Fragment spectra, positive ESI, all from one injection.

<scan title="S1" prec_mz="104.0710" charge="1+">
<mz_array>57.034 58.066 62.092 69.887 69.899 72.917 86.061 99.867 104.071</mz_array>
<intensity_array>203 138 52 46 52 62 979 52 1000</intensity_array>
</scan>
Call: Likely 3-aminoisobutanoic acid, CC(CN)C(=O)O (C4H9NO2, [M+H]+). RT 28 s. CE 35.
Peaks: 104.071 precursor; 86.061 C4H8NO+ loss of H2O; 58.066 C3H8N+ loss of CH2O2; 57.034 C3H5O+ loss of CH5NO
Chance of each structure for C4H9NO2 [M+H]+: 3-aminoisobutanoic acid, CC(CN)C(=O)O 79%; not listed 21%

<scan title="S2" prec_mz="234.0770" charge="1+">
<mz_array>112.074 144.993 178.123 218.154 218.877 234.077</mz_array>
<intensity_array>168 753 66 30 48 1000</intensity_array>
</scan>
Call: [M+Na]+ of C7H17NO4S; best candidate, uncertain: C[N+](C)(CCO)CCCS(=O)(=O)[O-]. Class: Organic sulfonic acids and derivatives. RT 28 s. CE 35.
Peaks: 234.077 precursor; 144.993 C3H6NaO3S+ loss of C4H11NO; 112.074 C4H11NNaO+
Chance of each structure for C7H17NO4S [M+Na]+: C[N+](C)(CCO)CCCS(=O)(=O)[O-] 54%; not listed 46%

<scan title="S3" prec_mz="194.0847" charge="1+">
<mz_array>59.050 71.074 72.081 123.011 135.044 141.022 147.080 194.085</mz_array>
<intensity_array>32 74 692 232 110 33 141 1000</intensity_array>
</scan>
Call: Tentative composition C7H16NO3S+. RT 28 s. CE 35.
Peaks: 194.085 precursor; 123.011 C3H7O3S+ loss of C4H9N; 72.081 C4H10N+; 59.050 C3H7O+

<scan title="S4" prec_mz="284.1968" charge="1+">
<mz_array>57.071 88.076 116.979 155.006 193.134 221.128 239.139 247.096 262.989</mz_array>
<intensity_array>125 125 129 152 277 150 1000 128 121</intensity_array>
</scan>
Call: Tentative composition C14H26N3O3+. RT 29 s. CE 35.
Peaks: 239.139 C12H19N2O3+ loss of C2H7N; 221.128 C12H17N2O2+ loss of C2H9NO; 193.134 C11H17N2O+ loss of C3H9NO2; 88.076 C4H10NO+; 57.071 C4H9+

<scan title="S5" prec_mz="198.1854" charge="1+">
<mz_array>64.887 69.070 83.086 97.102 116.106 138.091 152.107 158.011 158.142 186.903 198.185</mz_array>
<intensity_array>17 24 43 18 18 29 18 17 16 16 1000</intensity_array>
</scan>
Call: Tentative composition C12H24NO+. RT 31 s. CE 35.

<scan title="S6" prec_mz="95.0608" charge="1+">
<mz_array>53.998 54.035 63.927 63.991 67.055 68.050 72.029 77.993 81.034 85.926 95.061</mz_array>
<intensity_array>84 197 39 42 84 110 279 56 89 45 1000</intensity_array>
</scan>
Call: Losses from the precursor: HCN to 68.050. Fragments with one fitting formula: 67.055 C5H7+. No formula scored well. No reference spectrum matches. RT 31 s. CE 35.

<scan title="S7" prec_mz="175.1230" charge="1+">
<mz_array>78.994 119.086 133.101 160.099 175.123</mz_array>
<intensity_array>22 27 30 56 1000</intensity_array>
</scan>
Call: C11H15N2+; most likely C11H14N2 as [M+H]+. No structure assigned. RT 32 s. CE 35.
Peaks: 175.123 precursor; 160.099 C10H12N2+•; 133.101 C10H13+ loss of CH2N2; 119.086 C9H11+ loss of C2H4N2
Chance of each structure: 1,2,3,6-tetramethylpyrrolo[1,2-a]pyrazin-2-ium, Cc1ccc2c(C)[n+](C)c(C)cn12 as [M]+ 6%; methyl-(2,4,6-trimethylphenyl)cyanamide, Cc1cc(C)c(N(C)C#N)c(C)c1 as [M+H]+ 4%; 2-but-1-en-2-yl-6-ethenylpyridin-3-amine, C=Cc1ccc(N)c(C(=C)CC)n1 as [M+H]+ 3%; not listed 87%

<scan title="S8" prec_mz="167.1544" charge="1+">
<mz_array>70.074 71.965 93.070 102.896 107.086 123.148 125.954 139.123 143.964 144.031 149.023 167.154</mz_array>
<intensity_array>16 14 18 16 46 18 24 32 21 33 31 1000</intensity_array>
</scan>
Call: Tentative composition C10H19N2+. RT 35 s. CE 35.

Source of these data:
Acquired on: Q Exactive
Treatment: 13C7,15N-labelled homarine
Setting: Puget Sound seawater, 8 m depth, summer
Dose: 90 nM
Method: HILIC positive mode DDA
Time: 96 hours
Latitude and longitude as deposited: 48.15 N, 123.01 W
Material: marine particulate matter on filter
Data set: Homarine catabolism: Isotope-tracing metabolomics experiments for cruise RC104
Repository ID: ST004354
